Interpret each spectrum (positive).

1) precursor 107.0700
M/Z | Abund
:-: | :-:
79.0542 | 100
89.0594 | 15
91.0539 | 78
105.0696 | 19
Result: The ion is C4H11O3+. Much of the strong signal is not assigned to this ion. Retention time: 1.8 min.

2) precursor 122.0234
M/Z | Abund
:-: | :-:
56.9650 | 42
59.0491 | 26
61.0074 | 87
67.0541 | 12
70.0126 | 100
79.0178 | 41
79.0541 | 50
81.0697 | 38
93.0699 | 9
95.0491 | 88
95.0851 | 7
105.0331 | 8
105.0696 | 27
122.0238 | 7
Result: The ion is C6H4NO2+. Much of the strong signal is not assigned to this ion. Retention time: 1.8 min.

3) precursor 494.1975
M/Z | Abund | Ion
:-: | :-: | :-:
84.0442 | 22 | C4H6NO+
98.0597 | 4 | C5H8NO+
102.0546 | 10 | C4H8NO2+
116.0704 | 10 | C5H10NO2+
126.0548 | 23 | C6H8NO2+
130.0498 | 23 | C5H8NO3+
138.0547 | 100 | C7H8NO2+
139.0494 | 8 | C6H7N2O2+
140.0339 | 39 | C6H6NO3+
144.0654 | 16 | C6H10NO3+
148.0601 | 73 | C5H10NO4+
168.0652 | 13 | C8H10NO3+
186.0756 | 11 | C8H12NO4+
301.1386 | 8 | C13H21N2O6+
Result: [M+H]+ of C19H31N3O12; a weak lead is CC(=O)NC1C(O)OC(CO)C(O)C1OC(C)C(=O)NC(C)C(=O)NC(CCC(=O)O)C(=O)O or something close to it. Estimated probability 0.57. Retention time: 1.8 min.
Possible structures for C19H31N3O12 [M+H]+ (probability): CC(=O)NC1C(O)OC(CO)C(O)C1OC(C)C(=O)NC(C)C(=O)NC(CCC(=O)O)C(=O)O, p=0.57; none of these, p=0.43

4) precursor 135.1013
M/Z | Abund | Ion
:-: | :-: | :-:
59.0492 | 3 | 
73.0647 | 100 | C4H9O+ (piece *CCOCC)
74.0679 | 5 | 
89.0596 | 20 | C4H9O2+
107.0492 | 3 | 
118.0318 | 3 | 
Result: [M+H]+ of C6H14O3, probably 2-(2-Ethoxyethoxy)ethanol, CCOCCOCCO. Likely class: Organooxygen compounds. Estimated probability 0.80. Retention time: 1.8 min.
Possible structures for C6H14O3 [M+H]+ (probability): 2-(2-Ethoxyethoxy)ethanol, CCOCCOCCO, p=0.80; none of these, p=0.20

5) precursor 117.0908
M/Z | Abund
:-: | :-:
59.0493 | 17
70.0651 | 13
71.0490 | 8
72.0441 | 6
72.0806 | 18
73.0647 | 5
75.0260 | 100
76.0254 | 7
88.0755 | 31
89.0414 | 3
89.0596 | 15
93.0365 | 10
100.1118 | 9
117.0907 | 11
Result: Precursor loses C2H4 to 89.0596. Fragments with one fitting formula: 89.0596 C4H9O2+, 88.0755 C4H10NO+, 72.0806 C4H10N+, 72.0441 C3H6NO+, 70.0651 C4H8N+, 59.0493 C3H7O+. Often a marker: 89.0596 (polyethylene glycol unit); isomers are possible. Retention time: 1.8 min.

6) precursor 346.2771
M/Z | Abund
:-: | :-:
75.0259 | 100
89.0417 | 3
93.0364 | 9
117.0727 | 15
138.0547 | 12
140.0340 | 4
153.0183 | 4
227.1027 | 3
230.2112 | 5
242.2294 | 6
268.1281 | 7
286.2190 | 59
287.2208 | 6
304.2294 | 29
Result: Ranked ion formulas (unconfirmed): C19H40NO2S+ (70% of fragment height). Precursor loses C3H6 to 304.2294. Retention time: 1.8 min.

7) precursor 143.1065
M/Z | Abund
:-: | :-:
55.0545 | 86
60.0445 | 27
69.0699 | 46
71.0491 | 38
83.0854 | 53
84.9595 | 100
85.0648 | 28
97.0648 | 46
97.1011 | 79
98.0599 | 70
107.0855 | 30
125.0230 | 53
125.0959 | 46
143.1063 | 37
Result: Precursor loses H2O to 125.0959, CH2O2 to 97.1011, C2H6O to 97.0648, C2H4O2 to 83.0854. Fragments with one fitting formula: 97.1011 C7H13+, 83.0854 C6H11+, 69.0699 C5H9+, 55.0545 C4H7+. Retention time: 1.8 min.

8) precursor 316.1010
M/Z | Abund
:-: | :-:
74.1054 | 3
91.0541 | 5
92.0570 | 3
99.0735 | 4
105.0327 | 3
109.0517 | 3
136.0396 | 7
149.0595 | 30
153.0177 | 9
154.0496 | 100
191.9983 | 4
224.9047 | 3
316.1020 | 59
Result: Ranked ion formulas (unconfirmed): C13H18NO8+ (75% of fragment height); C11H19NNaO8+ (75% of fragment height). Precursor loses C6H10O5 to 154.0496. Retention time: 1.8 min.

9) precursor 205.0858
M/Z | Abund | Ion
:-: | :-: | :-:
57.0700 | 12 | C4H9+
85.0283 | 3 | 
87.0439 | 5 | C4H7O2+
100.0389 | 6 | 
109.1008 | 3 | 
114.0549 | 14 | 
142.0498 | 19 | 
146.0447 | 15 | 
149.0232 | 100 | C8H5O3+
150.0265 | 5 | 
158.0810 | 5 | 
159.0774 | 5 | 
160.0602 | 29 | 
163.9398 | 3 | 
Result: Tentative composition C12H13O3+. A better scan would help confirm this. Estimated probability 0.90. Retention time: 1.9 min.
Possible structures for C12H14O4 [M+H-H2O]+ (probability): Diethyl phthalate, CCOC(=O)c1ccccc1C(=O)OCC, p=0.27; Monobutyl phthalate, CCCCOC(=O)c1ccccc1C(=O)O, p=0.06; none of these, p=0.67

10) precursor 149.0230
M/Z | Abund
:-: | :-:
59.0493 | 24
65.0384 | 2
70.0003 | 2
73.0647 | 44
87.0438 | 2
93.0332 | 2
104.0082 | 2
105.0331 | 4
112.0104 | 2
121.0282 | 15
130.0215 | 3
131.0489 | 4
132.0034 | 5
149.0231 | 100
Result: Tentative composition C8H5O3+. A better scan would help confirm this. Retention time: 1.9 min.

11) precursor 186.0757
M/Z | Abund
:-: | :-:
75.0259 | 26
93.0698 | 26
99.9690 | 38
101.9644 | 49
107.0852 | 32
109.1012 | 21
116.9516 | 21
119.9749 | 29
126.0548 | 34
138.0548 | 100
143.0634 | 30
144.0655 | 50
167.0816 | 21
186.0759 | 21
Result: The ion is C8H12NO4+. Much of the strong signal is not assigned to this ion. Retention time: 1.9 min.

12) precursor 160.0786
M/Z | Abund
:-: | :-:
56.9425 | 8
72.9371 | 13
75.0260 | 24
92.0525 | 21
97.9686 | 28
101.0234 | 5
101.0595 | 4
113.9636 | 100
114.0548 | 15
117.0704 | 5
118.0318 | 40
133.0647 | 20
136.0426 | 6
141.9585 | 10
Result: Precursor loses C3H6 to 118.0318. Retention time: 1.9 min.

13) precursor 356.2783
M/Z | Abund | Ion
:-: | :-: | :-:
88.9222 | 3 | 
117.0697 | 3 | 
118.0777 | 20 | 
140.0342 | 12 | 
160.1248 | 5 | 
161.0957 | 99 | C11H13O+
162.0990 | 4 | 
175.1119 | 5 | C12H15O+
176.1195 | 37 | 
177.0907 | 54 | C11H13O2+
210.0754 | 6 | 
249.1588 | 4 | 
249.1844 | 100 | 
250.1888 | 14 | 
Result: Tentative composition C20H38NO4+. Estimated probability 0.78. Retention time: 1.9 min.

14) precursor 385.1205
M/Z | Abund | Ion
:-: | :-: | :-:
68.9970 | 8 | C3HO2+
111.0075 | 48 | C5H3O3+
129.0179 | 100 | C5H5O4+
139.0023 | 78 | 
140.0340 | 17 | C6H6NO3+
147.0285 | 5 | C5H7O5+
157.0123 | 24 | C6H5O5+
193.0167 | 4 | 
210.9563 | 4 | 
226.0675 | 5 | C8H13NNaO5+
298.0890 | 62 | 
323.1205 | 4 | C13H20N2NaO6+
367.1096 | 10 | C14H20N2NaO8+
385.1205 | 50 | C14H22N2NaO9+ (precursor)
Result: Tentative composition C14H22N2NaO9+. Another ion of the same compound would help confirm this. Estimated probability 0.70. Retention time: 1.9 min.

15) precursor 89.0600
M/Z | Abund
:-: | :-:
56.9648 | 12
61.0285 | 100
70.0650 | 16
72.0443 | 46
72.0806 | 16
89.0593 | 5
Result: Precursor loses C2H4 to 61.0285. Fragments with one fitting formula: 61.0285 C2H5O2+. Retention time: 1.9 min.

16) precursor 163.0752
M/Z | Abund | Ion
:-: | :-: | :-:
55.0543 | 19 | C4H7+
57.0702 | 36 | 
84.9594 | 18 | 
89.0595 | 48 | 
101.9642 | 8 | 
105.0333 | 95 | C7H5O+
106.0368 | 7 | 
117.0696 | 9 | C9H9+
121.0649 | 47 | C8H9O+
122.0235 | 9 | 
131.0488 | 18 | C9H7O+
140.0340 | 100 | 
145.0645 | 68 | C10H9O+
163.0751 | 99 | C10H11O2+ (precursor)
Result: The ion is C10H11O2+. Estimated probability 1.00. Retention time: 2.0 min.
Possible structures for C10H10O2 [M+H]+ (probability): Benzoylacetone, CC(=O)CC(=O)c1ccccc1, p=0.35; none of these, p=0.65

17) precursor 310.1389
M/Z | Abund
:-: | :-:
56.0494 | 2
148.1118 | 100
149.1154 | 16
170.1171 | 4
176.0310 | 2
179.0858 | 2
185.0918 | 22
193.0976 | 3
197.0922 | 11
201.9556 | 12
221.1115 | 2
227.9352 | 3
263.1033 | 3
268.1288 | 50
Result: Ranked ion formulas (unconfirmed): C14H20N3O5+ (86% of fragment height). Precursor loses C2H2O to 268.1288. Retention time: 2.0 min.

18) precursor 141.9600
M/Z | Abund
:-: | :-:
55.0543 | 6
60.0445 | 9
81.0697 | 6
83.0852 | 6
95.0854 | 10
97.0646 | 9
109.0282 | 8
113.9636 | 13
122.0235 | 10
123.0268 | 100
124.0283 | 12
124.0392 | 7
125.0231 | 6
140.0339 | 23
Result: Probably not a sample metabolite as such: iron adduct ion, FeC3H4NO2+. A better scan would help confirm this. Estimated probability 0.91. Retention time: 2.0 min.

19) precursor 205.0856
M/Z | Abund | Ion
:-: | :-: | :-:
57.0699 | 9 | C4H9+
73.9448 | 3 | 
87.0438 | 3 | 
113.9635 | 4 | 
128.9505 | 3 | 
138.0544 | 3 | 
141.9584 | 3 | 
142.0496 | 10 | 
145.9297 | 11 | 
149.0232 | 100 | C8H5O3+
150.0267 | 4 | 
158.1174 | 3 | 
160.0606 | 6 | 
163.9401 | 14 | 
Result: Tentative composition C12H13O3+. A better scan would help confirm this. Estimated probability 0.75. Retention time: 2.0 min.

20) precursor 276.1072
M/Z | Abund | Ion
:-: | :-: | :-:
84.0442 | 3 | 
96.0442 | 5 | C5H6NO+
98.0599 | 5 | C5H8NO+
126.0547 | 12 | C6H8NO2+
138.0547 | 100 | C7H8NO2+
139.0582 | 5 | 
144.0653 | 18 | C6H10NO3+
168.0651 | 5 | C8H10NO3+
186.0753 | 3 | 
Result: [M+H-H2O]+ of C11H19NO8, probably N-Acetylmuramic Acid, CC(=O)NC1C(O)OC(CO)C(O)C1OC(C)C(=O)O. Likely class: Organooxygen compounds. Estimated probability 0.77. Retention time: 2.1 min.
Possible structures (probability): N-Acetylmuramic Acid, CC(=O)NC1C(O)OC(CO)C(O)C1OC(C)C(=O)O as [M+H-H2O]+, p=0.77; CC(O)=NC1C2OCC(O2)C(O)C1OC(C)C(=O)O as [M+H]+, p=0.13; none of these, p=0.10

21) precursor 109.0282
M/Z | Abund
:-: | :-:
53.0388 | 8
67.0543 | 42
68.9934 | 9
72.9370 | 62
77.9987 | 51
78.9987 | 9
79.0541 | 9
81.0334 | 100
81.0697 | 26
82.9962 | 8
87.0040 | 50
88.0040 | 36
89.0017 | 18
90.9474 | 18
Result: The ion is C6H5O2+. Much of the strong signal is not assigned to this ion. Retention time: 2.1 min.

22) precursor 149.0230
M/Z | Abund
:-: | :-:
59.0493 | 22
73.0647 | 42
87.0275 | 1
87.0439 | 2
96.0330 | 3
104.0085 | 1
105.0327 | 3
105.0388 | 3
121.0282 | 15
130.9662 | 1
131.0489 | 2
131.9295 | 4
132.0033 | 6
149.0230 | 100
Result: Tentative composition C8H5O3+. Possibly formed in the source. Retention time: 2.1 min.

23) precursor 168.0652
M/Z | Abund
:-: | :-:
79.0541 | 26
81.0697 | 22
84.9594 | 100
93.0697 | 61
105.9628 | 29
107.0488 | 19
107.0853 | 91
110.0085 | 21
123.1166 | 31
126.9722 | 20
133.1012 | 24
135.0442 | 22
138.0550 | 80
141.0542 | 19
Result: Tentative composition C8H10NO3+. Much of the strong signal is not assigned to this ion. Retention time: 2.1 min.

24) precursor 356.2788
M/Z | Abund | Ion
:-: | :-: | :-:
118.0775 | 18 | 
133.1005 | 4 | 
140.0337 | 4 | 
153.0658 | 4 | 
160.1246 | 4 | 
161.0956 | 100 | C11H13O+
162.0992 | 4 | 
176.1193 | 38 | 
177.0904 | 41 | C11H13O2+
210.0762 | 4 | 
249.1842 | 93 | 
250.1882 | 7 | 
268.0751 | 11 | 
268.1287 | 17 | 
Result: [M+NH4]+ of C20H34O4; best candidate, uncertain: 1,4-bis(2-tert-butylperoxypropan-2-yl)benzene, CC(C)(C)OOC(C)(C)c1ccc(C(C)(C)OOC(C)(C)C)cc1. Estimated probability 0.56. Retention time: 2.1 min.
Possible structures for C20H34O4 [M+NH4]+ (probability): 1,4-bis(2-tert-butylperoxypropan-2-yl)benzene, CC(C)(C)OOC(C)(C)c1ccc(C(C)(C)OOC(C)(C)C)cc1, p=0.56; none of these, p=0.44

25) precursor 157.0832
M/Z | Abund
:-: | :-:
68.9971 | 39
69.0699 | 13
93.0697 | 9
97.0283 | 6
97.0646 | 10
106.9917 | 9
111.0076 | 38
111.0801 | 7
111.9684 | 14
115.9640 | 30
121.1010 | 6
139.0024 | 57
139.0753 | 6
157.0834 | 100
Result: Tentative composition C6H14NaO3+. A better scan would help confirm this. Retention time: 2.1 min.

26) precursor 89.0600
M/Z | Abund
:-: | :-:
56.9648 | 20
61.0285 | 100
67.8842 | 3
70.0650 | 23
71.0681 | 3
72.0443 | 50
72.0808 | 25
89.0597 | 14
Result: Precursor loses C2H4 to 61.0285. Fragments with one fitting formula: 61.0285 C2H5O2+. Retention time: 2.1 min.

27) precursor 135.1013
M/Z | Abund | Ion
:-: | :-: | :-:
59.0493 | 60 | C3H7O+
73.0647 | 100 | C4H9O+ (piece *CCOCC)
74.0678 | 5 | 
89.0595 | 21 | C4H9O2+
117.0910 | 3 | 
118.0317 | 4 | 
Result: [M+H]+ of C6H14O3, probably 2-(2-Ethoxyethoxy)ethanol, CCOCCOCCO. Estimated probability 0.79. Retention time: 2.1 min.
Possible structures for C6H14O3 [M+H]+ (probability): 2-(2-Ethoxyethoxy)ethanol, CCOCCOCCO, p=0.79; none of these, p=0.21

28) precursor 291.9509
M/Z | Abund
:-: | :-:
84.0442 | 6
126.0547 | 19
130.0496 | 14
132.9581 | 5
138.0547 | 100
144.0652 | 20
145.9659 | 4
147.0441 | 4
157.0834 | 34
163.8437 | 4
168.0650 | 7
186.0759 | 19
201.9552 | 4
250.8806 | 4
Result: Fragments with one fitting formula: 84.0442 C4H6NO+. Retention time: 2.1 min.

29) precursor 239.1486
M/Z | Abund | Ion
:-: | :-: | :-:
59.0493 | 29 | C3H7O+
89.0595 | 60 | C4H9O2+
98.9752 | 6 | 
99.0074 | 18 | C4H3O3+
101.0232 | 7 | C4H5O3+
103.0750 | 6 | C5H11O2+
105.0333 | 100 | C7H5O+
115.0387 | 8 | C5H7O3+
131.0338 | 7 | C5H7O4+
133.0859 | 20 | C6H13O3+
145.0133 | 6 | 
149.0595 | 6 | 
159.0286 | 8 | 
163.0750 | 77 | 
Result: [M+H]+ of C10H22O6; best candidate, uncertain: pentaethylene glycol, OCCOCCOCCOCCOCCO. Estimated probability 0.52. Retention time: 2.2 min.
Possible structures for C10H22O6 [M+H]+ (probability): pentaethylene glycol, OCCOCCOCCOCCOCCO, p=0.52; none of these, p=0.48

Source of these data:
The study covers: Bacteria, Fungi
Instrument: Q Exactive Plus
Material: wood shavings extract
Method: reverse phase LC-MS/MS, Q Exactive Plus
Extract: 50% methanol soak
Dataset: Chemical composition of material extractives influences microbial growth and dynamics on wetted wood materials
Keywords: metabolomics, built environment, wood
